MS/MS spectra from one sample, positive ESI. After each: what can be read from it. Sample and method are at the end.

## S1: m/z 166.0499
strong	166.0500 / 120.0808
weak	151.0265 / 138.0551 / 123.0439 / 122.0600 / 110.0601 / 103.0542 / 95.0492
Ion C8H8NO3+, likely [M+H]+ of C8H7NO3; structure open. Elutes at 361 s.

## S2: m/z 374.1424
strong	374.1428 [C14H25NNaO9+ (precursor)] / 212.0894 [C8H15NNaO4+ loss of C6H10O5] / 198.0760 [C9H12NO4+ loss of C5H13NaO5] / 166.0839 [C7H13NNaO2+] / 124.0393 [C6H6NO2+]
weak	180.0655 [C9H10NO3+ loss of C5H15NaO6] / 106.0288 [C6H4NO+] / 85.0286 [C4H5O2+]
Tentative composition C14H25NNaO9+. This scan alone may not settle the call. Elutes at 376 s.

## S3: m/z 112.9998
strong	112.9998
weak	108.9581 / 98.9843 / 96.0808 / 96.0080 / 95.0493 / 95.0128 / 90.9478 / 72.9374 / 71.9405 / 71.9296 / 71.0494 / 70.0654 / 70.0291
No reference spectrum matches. No formula scored well. Elutes at 404 s.

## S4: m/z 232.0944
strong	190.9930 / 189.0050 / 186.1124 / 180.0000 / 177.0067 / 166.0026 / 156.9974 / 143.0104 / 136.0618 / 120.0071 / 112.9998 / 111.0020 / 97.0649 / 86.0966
The ion is C11H15NNaO3+. This ion alone may not settle the call. Much of the strong signal is not assigned to this ion. Elutes at 372 s.

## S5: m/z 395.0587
strong	395.0583 [C15H16NaO11+ (precursor)] / 233.0268 [C6H10NaO8+ loss of C9H6O3] / 163.0390 [C9H7O3+]
weak	215.0160 [C6H8NaO7+ loss of C9H8O4] / 185.0209 [C9H6NaO3+] / 145.0285 [C9H5O2+] / 135.0441 [C8H7O2+]
Tentatively 2-O-caffeoylglucaric acid, O=C(C=Cc1ccc(O)c(O)c1)OC(C(=O)O)C(O)C(O)C(O)C(=O)O (C15H16O11, [M+Na]+). Likely class: Organooxygen compounds. Elutes at 428 s.
Possible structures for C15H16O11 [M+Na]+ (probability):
- 2-O-caffeoylglucaric acid, O=C(C=Cc1ccc(O)c(O)c1)OC(C(=O)O)C(O)C(O)C(O)C(=O)O (60%)
- O=C(C=Cc1ccc(O)c(O)c1)OC(=O)C(O)C(O)C(O)C(O)C(=O)O (4%)
- other (36%)

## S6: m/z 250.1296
strong	250.1297 [C11H16N5O2+ (precursor)] / 136.0619 [C5H6N5+ loss of C6H10O2]
weak	97.0649 [C6H9O+ loss of C5H7N5O]
Tentative composition C11H16N5O2+. Elutes at 413 s.
Possible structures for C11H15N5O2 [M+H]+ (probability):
- Nc1ncnc2c1ncn2C1CC(CO)C1CO (13%)
- 4-(6-aminopurin-9-yl)-2-(hydroxymethyl)cyclopentan-1-ol, Nc1ncnc2c1ncn2C1CC(O)C(CO)C1 (8%)
- 2-(6-aminopurin-9-yl)-5-(hydroxymethyl)cyclopentan-1-ol, Nc1ncnc2c1ncn2C1CCC(CO)C1O (8%)
- 4-(6-aminopurin-9-yl)cyclohexane-1,3-diol, Nc1ncnc2c1ncn2C1CCC(O)CC1O (3%)
- other (68%)

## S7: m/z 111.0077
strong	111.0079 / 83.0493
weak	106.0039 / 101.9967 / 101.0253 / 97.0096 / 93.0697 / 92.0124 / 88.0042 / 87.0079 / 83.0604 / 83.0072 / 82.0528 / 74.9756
The ion is C5H3O3+. Possibly formed in the source. Elutes at 367 s.

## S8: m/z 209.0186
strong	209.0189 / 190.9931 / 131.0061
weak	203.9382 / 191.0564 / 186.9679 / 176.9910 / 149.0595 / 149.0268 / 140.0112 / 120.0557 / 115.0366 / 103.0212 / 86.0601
Ion C4H11NaO6P+, likely [M+Na]+ of C4H11O6P; structure open. Elutes at 370 s.

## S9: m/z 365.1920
strong	158.0813 [C7H12NO3+] / 112.0756 [C6H10NO+] / 70.0654 [C4H8N+]
weak	203.0348 / 140.0706 [C7H10NO2+] / 116.0706 [C5H10NO2+]
Tentative composition C15H29N2O8+. Likely class: Carboxylic acids and derivatives. Elutes at 382 s.

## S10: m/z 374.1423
strong	374.1425 [C14H25NNaO9+ (precursor)] / 212.0894 [C8H15NNaO4+ loss of C6H10O5] / 166.0839 [C7H13NNaO2+]
Tentative composition C14H25NNaO9+. This scan alone may not settle the call. Elutes at 405 s.

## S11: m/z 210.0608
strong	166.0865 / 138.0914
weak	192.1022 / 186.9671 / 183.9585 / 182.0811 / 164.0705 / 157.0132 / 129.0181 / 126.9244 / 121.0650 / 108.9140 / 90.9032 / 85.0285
The ion is C6H12NO7+. This scan alone may not settle the call. Elutes at 384 s.

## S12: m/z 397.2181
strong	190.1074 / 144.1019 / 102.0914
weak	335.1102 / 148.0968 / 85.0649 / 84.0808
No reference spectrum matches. Formula candidates: C16H33N2O9+ (93% of fragment height). By mass alone: 148.0968 C6H14NO3+, 144.1019 C7H14NO2+, 102.0914 C5H12NO+, 85.0649 C5H9O+, 84.0808 C5H10N+. Elutes at 429 s.

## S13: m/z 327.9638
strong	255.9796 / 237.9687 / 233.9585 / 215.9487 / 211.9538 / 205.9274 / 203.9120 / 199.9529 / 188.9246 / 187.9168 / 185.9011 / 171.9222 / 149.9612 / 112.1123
Likely inorganic or metal-containing ion. Elutes at 428 s.

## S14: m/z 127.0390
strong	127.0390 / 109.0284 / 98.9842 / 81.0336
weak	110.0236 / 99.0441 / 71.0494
The ion is C6H7O3+. Elutes at 420 s.

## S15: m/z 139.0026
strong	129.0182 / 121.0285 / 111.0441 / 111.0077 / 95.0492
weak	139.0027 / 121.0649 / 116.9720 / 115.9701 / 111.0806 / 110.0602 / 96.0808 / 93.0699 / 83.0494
The ion is C6H3O4+. Much of the strong signal is not assigned to this ion. Elutes at 404 s.

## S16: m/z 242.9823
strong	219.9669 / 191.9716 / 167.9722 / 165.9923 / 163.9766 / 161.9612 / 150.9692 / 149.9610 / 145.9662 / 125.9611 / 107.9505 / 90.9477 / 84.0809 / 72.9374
Likely inorganic or metal-containing ion. Elutes at 413 s.

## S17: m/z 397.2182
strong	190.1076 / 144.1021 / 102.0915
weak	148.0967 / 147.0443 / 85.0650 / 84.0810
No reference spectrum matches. Formula candidates: C16H33N2O9+ (96% of fragment height). By mass alone: 148.0967 C6H14NO3+, 144.1021 C7H14NO2+, 102.0915 C5H12NO+, 85.0650 C5H9O+, 84.0810 C5H10N+. Elutes at 399 s.

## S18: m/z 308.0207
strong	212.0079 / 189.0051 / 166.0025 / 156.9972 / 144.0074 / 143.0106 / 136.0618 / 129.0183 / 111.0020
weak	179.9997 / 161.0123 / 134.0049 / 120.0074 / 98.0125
Likely calcium adduct ion: CaC9H15NO6Cl+. Elutes at 367 s.

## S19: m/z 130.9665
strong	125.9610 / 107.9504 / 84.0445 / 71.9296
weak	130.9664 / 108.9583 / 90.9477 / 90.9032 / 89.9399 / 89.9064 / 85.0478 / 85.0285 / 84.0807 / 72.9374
Likely inorganic or metal-containing ion. Elutes at 405 s.

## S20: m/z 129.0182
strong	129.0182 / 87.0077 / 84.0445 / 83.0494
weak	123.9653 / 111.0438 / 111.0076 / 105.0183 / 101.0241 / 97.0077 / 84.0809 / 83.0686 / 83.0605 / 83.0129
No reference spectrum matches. No formula scored well. Neutral losses: H2O to 111.0076, CO to 101.0241, C2H2O to 87.0077, CH2O2 to 83.0129. By mass alone: 111.0076 C5H3O3+, 87.0077 C3H3O3+, 83.0129 C4H3O2+. Elutes at 375 s.

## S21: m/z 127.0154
strong	98.9842 [H4O4P+ loss of C2H4]
weak	109.0284 / 99.0440 / 81.0336 / 71.0494
[M+H]+ of C2H7O4P, probably Ethyl dihydrogen phosphate, CCOP(=O)(O)O. Likely class: Organic phosphoric acids and derivatives. Elutes at 423 s.
Possible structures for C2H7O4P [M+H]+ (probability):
- Ethyl dihydrogen phosphate, CCOP(=O)(O)O (79%)
- other (21%)

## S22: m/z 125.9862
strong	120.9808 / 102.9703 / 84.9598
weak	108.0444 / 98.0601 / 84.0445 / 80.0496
Likely calcium adduct ion: CaC3H4NO2+. Elutes at 418 s.

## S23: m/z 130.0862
strong	84.0445 [C4H6NO+ loss of C2H6O]
weak	130.0863 [C6H12NO2+ (precursor)] / 125.9610 / 107.9504 / 97.0076 / 85.0649 [C5H9O+ loss of CH3NO] / 85.0285 [C4H5O2+ loss of C2H7N] / 84.0808 [C5H10N+ loss of CH2O2] / 71.9296
Ion C6H12NO2+, likely [M+H]+ of C6H11NO2; structure open. This scan alone may not settle the call. Elutes at 408 s.

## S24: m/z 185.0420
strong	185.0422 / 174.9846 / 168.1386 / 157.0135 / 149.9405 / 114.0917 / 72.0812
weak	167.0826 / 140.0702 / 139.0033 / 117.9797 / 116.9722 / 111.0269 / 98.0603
Tentative composition C6H10NaO5+. This scan alone may not settle the call. Much of the strong signal is not assigned to this ion. Elutes at 404 s.

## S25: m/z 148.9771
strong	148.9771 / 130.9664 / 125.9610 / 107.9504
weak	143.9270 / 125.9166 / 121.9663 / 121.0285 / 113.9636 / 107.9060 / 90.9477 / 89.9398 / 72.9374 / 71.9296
Likely inorganic or metal-containing ion. Elutes at 419 s.

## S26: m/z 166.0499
strong	166.0500 [C8H8NO3+ (precursor)]
weak	151.0265 [C7H5NO3+•] / 143.9274 / 142.9671 / 138.0914 / 138.0550 [C7H8NO2+ loss of CO] / 123.0440 [C7H7O2+ loss of HNCO] / 122.0601 [C7H8NO+ loss of CO2] / 120.0808 / 110.0601 [C6H8NO+ loss of C2O2] / 107.9060 / 107.0490 [C7H7O+ loss of CHNO2] / 103.0543 / 95.0492 [C6H7O+ loss of C2HNO2]
Ion C8H8NO3+, likely [M+H]+ of C8H7NO3; structure open. Elutes at 405 s.
Possible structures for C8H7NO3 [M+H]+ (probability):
- Coixol, COc1ccc2nc(O)oc2c1 (45%)
- 5-methoxy-3H-1,3-benzoxazol-2-one, COc1ccc2oc(=O)[nH]c2c1 (11%)
- other (44%)

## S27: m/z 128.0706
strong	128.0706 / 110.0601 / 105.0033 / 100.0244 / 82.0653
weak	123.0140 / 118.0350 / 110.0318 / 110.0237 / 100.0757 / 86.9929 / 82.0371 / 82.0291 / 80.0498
The ion is C6H10NO2+. Elutes at 400 s.

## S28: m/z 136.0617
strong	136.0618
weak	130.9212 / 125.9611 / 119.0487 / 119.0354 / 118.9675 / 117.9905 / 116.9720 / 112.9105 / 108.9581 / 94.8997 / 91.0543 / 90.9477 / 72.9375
The ion is C5H6N5+. Elutes at 408 s.

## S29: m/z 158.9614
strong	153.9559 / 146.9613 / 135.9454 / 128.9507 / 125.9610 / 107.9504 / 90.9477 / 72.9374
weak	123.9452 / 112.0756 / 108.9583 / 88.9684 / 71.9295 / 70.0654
Likely inorganic or metal-containing ion. Elutes at 419 s.

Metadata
Organism or sample type: Solanum lycopersicum
Acquired on: Q Exactive
Extract: methanol-water (1:1)
Method: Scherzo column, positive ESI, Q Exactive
Material: Leaves
Data set: Tomato Endophyte Positive Mode
Keywords: Tomato, Endophyte
MassIVE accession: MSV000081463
